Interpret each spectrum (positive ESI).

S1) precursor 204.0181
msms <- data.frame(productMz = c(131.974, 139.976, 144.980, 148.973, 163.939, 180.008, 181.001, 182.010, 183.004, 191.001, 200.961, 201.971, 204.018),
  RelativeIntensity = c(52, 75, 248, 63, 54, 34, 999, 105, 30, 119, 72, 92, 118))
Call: Likely iron adduct ion: FeC5H12N2O3+. (p = 0.84). Elutes at 9.9 min.

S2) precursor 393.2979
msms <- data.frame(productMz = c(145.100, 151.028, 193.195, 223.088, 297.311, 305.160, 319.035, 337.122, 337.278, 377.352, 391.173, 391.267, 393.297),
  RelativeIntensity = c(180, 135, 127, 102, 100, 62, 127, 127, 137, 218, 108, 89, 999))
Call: Ion formula C22H42NaO4+; adduct and structure open. This ion alone may not settle the call. Elutes at 9.1 min.

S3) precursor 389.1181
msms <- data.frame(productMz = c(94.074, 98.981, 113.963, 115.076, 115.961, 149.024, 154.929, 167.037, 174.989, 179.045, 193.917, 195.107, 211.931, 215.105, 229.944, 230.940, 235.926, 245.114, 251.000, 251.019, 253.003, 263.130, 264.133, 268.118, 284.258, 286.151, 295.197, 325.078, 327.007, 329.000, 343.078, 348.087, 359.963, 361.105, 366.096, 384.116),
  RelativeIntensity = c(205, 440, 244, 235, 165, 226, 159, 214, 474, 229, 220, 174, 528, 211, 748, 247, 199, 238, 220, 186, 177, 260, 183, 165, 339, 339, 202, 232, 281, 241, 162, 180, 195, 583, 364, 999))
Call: Precursor loses C2H6O to 343.078. By mass alone: 115.076 C6H11O2+. Elutes at 5.0 min.

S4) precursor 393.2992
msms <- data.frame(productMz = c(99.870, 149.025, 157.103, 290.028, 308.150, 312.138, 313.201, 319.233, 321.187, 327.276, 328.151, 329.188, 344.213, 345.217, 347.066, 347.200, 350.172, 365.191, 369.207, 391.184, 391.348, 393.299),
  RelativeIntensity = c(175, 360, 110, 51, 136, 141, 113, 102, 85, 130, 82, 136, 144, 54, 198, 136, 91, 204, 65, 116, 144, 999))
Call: Tentative composition C22H42NaO4+. This ion alone may not settle the call. Much of the strong signal is not assigned to this ion. Elutes at 1.6 min.

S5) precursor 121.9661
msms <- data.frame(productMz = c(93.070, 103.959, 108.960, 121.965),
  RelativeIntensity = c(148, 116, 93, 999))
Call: Reads as inorganic or metal-containing ion. A better scan would help confirm this. (p = 0.76). Elutes at 2.9 min.

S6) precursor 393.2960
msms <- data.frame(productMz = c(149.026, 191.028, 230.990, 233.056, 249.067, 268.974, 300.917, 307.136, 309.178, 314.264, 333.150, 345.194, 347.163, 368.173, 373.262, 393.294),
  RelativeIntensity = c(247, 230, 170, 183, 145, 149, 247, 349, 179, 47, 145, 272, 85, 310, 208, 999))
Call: Tentative composition C22H42NaO4+. This ion alone may not settle the call. Much of the strong signal is not assigned to this ion. Elutes at 1.2 min.

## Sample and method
Organism or sample type: Homo sapiens
MS platform: maXis
Preparation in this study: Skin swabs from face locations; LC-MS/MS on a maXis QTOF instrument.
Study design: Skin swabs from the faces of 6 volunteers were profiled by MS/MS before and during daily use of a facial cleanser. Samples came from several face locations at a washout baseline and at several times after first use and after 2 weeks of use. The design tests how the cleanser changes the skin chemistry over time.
Run details: material: facial skin swab; treatment: Colgate facial cleanser; time: day 14, 88 hours after use
Project: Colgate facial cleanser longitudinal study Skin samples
Tags: Facial cleanser, skin, temporal
